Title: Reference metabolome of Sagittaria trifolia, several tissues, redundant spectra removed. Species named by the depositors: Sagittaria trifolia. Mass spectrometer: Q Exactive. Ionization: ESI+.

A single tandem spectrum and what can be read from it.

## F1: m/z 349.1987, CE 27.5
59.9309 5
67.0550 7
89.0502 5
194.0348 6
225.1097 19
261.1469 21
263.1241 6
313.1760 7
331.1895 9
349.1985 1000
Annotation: Neutral losses: H2O to 331.1895. Ion formula probably C18H30NaO5+. (p = 0.85)
